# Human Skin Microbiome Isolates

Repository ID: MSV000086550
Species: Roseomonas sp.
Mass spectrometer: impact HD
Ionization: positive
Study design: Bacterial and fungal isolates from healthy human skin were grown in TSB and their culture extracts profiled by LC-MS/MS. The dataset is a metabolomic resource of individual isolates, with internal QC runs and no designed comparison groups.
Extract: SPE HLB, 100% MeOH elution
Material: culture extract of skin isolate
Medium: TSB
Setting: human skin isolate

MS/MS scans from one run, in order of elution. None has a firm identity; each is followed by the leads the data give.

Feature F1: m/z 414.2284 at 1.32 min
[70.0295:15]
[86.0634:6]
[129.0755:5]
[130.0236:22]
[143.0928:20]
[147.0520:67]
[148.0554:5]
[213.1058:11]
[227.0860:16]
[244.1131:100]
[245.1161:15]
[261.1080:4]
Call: Probably not a sample metabolite as such: magnesium adduct ion, MgC18H36N3O4S+. Confidence 0.63.

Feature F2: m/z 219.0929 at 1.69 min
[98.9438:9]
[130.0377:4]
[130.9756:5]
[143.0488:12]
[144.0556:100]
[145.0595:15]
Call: Reads as inorganic or metal-containing ion. This scan alone may not settle the call. Confidence 0.78.

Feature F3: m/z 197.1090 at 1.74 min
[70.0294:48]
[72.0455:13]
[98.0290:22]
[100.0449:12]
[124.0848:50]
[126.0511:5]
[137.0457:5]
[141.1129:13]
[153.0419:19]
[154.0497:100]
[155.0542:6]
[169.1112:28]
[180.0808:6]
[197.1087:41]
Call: No formula scored well. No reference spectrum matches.

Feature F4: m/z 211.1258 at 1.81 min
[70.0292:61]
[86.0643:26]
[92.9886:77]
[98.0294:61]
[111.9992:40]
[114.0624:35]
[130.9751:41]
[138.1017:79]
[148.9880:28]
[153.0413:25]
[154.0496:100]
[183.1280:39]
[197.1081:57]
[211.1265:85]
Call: No formula scored well. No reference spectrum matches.

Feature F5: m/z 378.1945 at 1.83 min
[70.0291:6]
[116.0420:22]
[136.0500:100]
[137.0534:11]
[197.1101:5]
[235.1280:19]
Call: Probably not a sample metabolite as such: magnesium adduct ion, MgC11H31N4O7Na+. Confidence 0.76.

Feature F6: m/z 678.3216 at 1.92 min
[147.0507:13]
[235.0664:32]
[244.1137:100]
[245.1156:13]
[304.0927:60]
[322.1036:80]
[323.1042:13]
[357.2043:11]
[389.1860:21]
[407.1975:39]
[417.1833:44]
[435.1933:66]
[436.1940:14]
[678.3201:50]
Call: Ranked ion formulas (unconfirmed): C37H48N3O7S+, score 0.18. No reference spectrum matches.

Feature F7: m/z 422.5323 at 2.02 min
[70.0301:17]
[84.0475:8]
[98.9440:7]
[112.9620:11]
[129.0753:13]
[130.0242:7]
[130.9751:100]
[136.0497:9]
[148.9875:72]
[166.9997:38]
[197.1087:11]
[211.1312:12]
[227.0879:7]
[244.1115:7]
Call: Reads as inorganic or metal-containing ion. Confidence 0.80.

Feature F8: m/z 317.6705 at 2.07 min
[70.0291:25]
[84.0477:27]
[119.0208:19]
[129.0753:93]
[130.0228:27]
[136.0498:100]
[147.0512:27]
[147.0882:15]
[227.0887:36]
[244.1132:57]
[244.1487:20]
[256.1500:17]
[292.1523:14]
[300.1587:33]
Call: Small ions: 70.0291 C3H4NO+. No formula scored well. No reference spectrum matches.

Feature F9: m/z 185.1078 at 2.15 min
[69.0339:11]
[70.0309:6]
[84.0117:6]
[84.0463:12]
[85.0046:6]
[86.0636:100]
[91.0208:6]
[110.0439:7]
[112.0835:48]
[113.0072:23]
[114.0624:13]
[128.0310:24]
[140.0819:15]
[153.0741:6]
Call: No formula scored well. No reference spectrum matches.

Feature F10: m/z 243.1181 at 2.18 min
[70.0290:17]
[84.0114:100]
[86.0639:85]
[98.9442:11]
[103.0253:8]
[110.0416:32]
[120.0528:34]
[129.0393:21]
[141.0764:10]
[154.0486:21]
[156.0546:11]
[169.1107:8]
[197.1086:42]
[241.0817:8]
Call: Small ions: 70.0290 C3H4NO+. No formula scored well. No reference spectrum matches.

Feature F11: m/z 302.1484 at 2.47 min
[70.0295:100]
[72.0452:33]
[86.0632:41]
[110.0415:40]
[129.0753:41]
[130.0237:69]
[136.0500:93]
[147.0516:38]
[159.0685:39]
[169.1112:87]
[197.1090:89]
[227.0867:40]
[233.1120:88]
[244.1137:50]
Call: Small ions: 136.0500 C6H6N3O+. No formula scored well. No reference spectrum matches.

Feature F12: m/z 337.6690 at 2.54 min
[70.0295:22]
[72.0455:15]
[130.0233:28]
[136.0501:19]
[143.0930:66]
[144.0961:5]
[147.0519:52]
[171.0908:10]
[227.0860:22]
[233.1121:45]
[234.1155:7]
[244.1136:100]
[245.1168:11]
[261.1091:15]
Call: Small ions: 136.0501 C6H6N3O+. No formula scored well. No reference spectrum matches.

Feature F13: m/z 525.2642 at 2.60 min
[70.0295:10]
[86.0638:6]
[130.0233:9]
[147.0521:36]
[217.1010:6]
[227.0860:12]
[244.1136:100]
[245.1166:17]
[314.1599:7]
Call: Ranked ion formulas (unconfirmed): C26H41N2O7S+, score 0.18. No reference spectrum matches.

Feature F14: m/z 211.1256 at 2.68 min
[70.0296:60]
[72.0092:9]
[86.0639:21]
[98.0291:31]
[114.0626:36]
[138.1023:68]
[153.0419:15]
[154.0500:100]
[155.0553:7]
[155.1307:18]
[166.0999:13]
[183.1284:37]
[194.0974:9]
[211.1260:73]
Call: No formula scored well. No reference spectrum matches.

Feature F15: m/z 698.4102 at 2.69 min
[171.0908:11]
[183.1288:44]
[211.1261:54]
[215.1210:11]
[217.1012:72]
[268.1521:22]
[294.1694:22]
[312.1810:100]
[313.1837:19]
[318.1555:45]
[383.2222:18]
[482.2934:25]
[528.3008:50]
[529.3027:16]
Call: No formula scored well. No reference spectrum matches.

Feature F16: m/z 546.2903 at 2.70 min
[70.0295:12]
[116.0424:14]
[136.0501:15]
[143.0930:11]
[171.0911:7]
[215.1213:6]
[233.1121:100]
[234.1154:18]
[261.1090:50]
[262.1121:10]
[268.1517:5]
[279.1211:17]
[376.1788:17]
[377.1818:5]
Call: Small ions: 171.0911 C11H11N2+, 143.0930 C5H11N4O+, 136.0501 C6H6N3O+. No formula scored well. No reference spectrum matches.

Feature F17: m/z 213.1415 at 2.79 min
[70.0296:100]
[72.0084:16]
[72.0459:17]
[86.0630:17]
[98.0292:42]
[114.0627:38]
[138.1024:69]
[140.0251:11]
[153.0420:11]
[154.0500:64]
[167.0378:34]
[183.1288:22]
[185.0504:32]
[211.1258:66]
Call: No formula scored well. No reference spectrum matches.

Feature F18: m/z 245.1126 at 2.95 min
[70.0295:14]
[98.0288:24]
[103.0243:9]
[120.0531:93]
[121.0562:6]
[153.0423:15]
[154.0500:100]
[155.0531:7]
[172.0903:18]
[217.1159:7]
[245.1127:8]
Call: Mass differences fit C3H9NO2 to 154.0500. Small ions: 154.0500 C7H8NO3+. No formula scored well. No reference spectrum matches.

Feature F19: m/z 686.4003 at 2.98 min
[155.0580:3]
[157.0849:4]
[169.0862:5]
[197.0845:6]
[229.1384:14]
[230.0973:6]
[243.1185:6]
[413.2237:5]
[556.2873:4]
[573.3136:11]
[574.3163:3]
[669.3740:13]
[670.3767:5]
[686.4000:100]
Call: Mass differences fit NH3 to 669.3740. Small ions: 169.0862 C9H13O3+. No formula scored well. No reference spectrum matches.

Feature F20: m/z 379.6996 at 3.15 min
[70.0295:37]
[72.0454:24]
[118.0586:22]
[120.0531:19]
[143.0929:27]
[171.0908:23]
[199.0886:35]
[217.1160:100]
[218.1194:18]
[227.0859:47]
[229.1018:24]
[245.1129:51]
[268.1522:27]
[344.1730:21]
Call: Small ions: 143.0929 C5H11N4O+. No formula scored well. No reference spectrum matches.

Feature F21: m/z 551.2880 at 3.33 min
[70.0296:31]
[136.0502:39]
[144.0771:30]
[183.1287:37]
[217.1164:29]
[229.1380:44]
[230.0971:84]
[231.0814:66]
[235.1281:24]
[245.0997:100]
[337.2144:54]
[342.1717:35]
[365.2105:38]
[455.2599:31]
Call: Small ions: 144.0771 C5H10N3O2+. No formula scored well. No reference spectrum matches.

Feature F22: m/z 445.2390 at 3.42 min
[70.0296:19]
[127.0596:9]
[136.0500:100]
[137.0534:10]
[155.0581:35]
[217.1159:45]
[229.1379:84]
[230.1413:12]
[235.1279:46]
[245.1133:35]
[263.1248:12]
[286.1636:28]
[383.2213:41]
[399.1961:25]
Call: Probably not a sample metabolite as such: magnesium adduct ion, MgC17H38N2O8Na+. Confidence 0.53.

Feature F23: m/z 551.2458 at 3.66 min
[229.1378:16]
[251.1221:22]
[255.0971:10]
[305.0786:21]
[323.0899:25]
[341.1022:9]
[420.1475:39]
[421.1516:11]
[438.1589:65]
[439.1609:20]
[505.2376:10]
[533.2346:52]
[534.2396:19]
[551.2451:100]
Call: Mass differences fit H2O to 533.2346. No formula scored well. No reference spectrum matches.

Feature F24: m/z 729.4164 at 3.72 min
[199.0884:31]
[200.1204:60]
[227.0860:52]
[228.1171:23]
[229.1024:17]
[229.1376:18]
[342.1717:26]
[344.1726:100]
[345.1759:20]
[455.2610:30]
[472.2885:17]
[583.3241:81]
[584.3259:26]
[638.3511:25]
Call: Mass differences fit C3H9NO2 to 638.3511. No formula scored well. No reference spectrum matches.

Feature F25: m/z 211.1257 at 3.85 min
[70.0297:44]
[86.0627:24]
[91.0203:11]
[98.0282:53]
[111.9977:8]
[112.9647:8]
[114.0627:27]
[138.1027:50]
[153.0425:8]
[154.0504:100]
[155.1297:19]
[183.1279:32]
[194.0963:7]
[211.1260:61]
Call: No formula scored well. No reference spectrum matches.

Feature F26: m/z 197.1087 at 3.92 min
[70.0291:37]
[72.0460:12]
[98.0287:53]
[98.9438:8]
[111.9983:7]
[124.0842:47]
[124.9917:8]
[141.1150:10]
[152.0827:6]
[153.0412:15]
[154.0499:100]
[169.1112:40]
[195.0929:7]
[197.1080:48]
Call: No formula scored well. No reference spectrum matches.

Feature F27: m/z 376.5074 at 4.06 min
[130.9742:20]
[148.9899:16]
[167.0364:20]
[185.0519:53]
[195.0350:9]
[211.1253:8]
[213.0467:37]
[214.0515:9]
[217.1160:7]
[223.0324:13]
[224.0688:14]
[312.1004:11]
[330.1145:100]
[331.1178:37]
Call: Reads as inorganic or metal-containing ion. This scan alone may not settle the call. Confidence 0.78.

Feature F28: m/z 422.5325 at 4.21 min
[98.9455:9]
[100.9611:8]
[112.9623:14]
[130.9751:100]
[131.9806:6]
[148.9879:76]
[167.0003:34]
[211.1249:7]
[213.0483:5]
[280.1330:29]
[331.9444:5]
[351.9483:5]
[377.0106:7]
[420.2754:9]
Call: Reads as inorganic or metal-containing ion. Confidence 0.80.

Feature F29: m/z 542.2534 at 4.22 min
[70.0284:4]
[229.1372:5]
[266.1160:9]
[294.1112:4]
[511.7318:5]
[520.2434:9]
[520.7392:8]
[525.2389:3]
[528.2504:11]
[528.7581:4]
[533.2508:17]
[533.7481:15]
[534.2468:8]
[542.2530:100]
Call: Small ions: 70.0284 C3H4NO+. No formula scored well. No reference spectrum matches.
